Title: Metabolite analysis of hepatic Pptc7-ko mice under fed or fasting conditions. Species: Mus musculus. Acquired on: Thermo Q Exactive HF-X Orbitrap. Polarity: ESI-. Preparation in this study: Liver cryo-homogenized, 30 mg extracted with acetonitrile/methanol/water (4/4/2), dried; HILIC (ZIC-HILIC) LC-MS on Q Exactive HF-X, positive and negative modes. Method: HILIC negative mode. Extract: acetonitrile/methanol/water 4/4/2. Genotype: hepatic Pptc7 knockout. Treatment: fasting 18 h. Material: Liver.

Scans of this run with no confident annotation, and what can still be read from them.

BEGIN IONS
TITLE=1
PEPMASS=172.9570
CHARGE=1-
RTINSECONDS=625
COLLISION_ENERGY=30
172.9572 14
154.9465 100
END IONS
Likely inorganic or metal-containing ion.

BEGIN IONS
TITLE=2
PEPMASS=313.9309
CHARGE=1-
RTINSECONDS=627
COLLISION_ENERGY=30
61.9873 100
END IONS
Likely inorganic or metal-containing ion. A better scan would help confirm this.

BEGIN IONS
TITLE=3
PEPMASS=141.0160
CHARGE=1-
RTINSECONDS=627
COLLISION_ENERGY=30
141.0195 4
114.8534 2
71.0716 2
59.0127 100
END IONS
Best ion formula, uncertain: C4H6NaO4-. Another ion of the same compound would help confirm this.
Assigned peaks: 59.0127 C2H3O2- (loss of C2H3NaO2)

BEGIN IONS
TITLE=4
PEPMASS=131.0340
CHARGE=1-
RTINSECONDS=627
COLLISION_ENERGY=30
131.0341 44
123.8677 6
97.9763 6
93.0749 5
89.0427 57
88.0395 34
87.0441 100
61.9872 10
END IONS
Precursor loses CO2 to 87.0441. The spectrum may be mixed.

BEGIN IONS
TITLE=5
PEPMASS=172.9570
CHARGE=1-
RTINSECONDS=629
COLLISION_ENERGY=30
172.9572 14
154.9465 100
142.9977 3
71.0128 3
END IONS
Likely inorganic or metal-containing ion.

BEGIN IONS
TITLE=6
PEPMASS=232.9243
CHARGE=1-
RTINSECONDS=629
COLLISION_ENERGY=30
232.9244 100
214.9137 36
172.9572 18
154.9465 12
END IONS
Likely inorganic or metal-containing ion.

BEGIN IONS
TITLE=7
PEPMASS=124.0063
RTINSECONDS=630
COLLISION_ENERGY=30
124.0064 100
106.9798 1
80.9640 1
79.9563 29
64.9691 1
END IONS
Likely inorganic or metal-containing ion.

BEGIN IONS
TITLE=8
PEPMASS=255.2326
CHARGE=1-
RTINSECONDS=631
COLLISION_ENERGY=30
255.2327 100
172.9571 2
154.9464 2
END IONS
Best ion formula, uncertain: C16H31O2-. Possibly formed in the source.

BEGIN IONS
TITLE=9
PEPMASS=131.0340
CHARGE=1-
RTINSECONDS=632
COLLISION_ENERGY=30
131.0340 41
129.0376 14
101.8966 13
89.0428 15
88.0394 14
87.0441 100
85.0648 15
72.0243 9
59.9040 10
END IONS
Precursor loses CO2 to 87.0441. The spectrum may be mixed.

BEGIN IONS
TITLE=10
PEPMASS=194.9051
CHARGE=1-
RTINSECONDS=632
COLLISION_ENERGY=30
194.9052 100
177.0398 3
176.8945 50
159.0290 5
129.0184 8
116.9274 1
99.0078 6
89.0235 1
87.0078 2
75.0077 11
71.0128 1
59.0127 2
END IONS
Precursor loses H2O to 176.8945.

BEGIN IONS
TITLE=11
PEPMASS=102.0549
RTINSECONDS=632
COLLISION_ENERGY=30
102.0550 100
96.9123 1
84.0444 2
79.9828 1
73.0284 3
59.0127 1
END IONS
Precursor loses H2O to 84.0444.

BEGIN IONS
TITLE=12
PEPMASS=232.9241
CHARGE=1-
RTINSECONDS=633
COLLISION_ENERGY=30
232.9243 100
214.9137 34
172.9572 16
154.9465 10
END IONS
Likely inorganic or metal-containing ion.

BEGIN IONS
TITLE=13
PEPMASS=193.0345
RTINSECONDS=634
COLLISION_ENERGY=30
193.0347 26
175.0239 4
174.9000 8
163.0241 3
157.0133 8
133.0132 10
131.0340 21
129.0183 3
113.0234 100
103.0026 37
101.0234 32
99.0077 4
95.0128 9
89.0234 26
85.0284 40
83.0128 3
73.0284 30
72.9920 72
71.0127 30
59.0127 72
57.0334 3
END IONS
Tentatively 2,3,4,5-tetrahydroxy-6-oxohexanoic acid, O=CC(O)C(O)C(O)C(O)C(=O)O or a related isomer (C6H10O7, [M-H]-). Likely class: Organooxygen compounds.
Assigned peaks: 59.0127 C2H3O2-; 71.0127 C3H3O2-; 72.9920 C2HO3-; 73.0284 C3H5O2-; 85.0284 C4H5O2-; 89.0234 C3H5O3-; 95.0128 C5H3O2- (loss of CH6O5); 99.0077 C4H3O3- (loss of C2H6O4); 101.0234 C4H5O3- (loss of C2H4O4); 103.0026 C3H3O4- (loss of C3H6O3); 113.0234 C5H5O3- (loss of CH4O4); 131.0340 C5H7O4- (loss of CH2O3); 133.0132 C4H5O5- (loss of C2H4O2); 157.0133 C6H5O5- (loss of 2 H2O); 193.0347 C6H9O7- precursor
Ranked candidates for C6H10O7 [M-H]-: 0.63 2,3,4,5-tetrahydroxy-6-oxohexanoic acid, O=CC(O)C(O)C(O)C(O)C(=O)O; 0.15 Glucuronic acid, O=C(O)C1OC(O)C(O)C(O)C1O; 0.04 2,3,4-trihydroxy-3-(hydroxymethyl)-5-oxopentanoic acid, O=CC(O)C(O)(CO)C(O)C(=O)O; 0.18 other

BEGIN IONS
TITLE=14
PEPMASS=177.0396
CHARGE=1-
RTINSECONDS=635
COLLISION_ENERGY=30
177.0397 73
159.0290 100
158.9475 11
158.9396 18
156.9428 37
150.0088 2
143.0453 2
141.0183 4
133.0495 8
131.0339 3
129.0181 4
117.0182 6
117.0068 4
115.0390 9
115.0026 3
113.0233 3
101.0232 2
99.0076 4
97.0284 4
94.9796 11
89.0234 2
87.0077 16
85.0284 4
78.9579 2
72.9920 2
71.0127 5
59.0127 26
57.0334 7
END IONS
Best ion formula, uncertain: C6H9O6-. Another ion of the same compound would help confirm this.
Assigned peaks: 57.0334 C3H5O-; 59.0127 C2H3O2-; 71.0127 C3H3O2-; 85.0284 C4H5O2- (loss of C2H4O4); 87.0077 C3H3O3- (loss of C3H6O3); 99.0076 C4H3O3- (loss of C2H6O3); 115.0390 C5H7O3- (loss of CH2O3); 117.0182 C4H5O4- (loss of C2H4O2); 133.0495 C5H9O4- (loss of CO2); 159.0290 C6H7O5- (loss of H2O); 177.0397 C6H9O6- precursor

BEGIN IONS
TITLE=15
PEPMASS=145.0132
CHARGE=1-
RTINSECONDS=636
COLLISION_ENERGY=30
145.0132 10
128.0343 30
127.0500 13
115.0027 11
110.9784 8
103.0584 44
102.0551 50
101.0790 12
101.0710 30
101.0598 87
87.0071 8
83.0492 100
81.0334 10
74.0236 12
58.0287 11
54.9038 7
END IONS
Composition C5H5O5-; not identified further. Some main peaks are unassigned, so the spectrum may be mixed. The spectrum may be mixed.

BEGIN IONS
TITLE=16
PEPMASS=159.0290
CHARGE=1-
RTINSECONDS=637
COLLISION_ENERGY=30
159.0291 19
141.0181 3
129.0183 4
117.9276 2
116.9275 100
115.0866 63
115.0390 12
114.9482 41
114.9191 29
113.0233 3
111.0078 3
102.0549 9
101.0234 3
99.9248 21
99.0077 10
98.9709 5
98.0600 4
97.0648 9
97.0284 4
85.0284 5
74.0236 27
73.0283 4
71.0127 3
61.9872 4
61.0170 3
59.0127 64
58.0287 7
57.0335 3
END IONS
Composition C6H7O5-; not identified further. The spectrum may be mixed.

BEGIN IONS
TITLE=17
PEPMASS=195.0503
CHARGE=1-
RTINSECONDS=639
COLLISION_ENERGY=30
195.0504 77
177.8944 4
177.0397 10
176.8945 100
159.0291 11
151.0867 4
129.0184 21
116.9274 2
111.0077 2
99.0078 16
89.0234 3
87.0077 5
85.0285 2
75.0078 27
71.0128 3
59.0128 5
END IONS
Best ion formula, uncertain: C6H11O7-. The call may need more than this one scan. The spectrum may be mixed.

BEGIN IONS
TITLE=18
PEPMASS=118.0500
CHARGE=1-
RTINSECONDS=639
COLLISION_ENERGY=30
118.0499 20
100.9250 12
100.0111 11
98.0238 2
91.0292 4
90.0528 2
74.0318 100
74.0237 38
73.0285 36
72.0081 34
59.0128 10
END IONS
Ion C4H8NO3-, likely [M-H]- of C4H9NO3; structure open. The spectrum may be mixed.

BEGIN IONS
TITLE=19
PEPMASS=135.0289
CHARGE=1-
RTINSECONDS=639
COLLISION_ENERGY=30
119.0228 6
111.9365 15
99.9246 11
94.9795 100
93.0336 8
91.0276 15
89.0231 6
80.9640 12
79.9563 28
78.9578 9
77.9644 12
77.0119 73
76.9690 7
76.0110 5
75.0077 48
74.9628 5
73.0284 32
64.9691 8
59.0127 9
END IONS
Composition C4H7O5-; not identified further. A better scan would help confirm this. Some main peaks are unassigned, so the spectrum may be mixed.
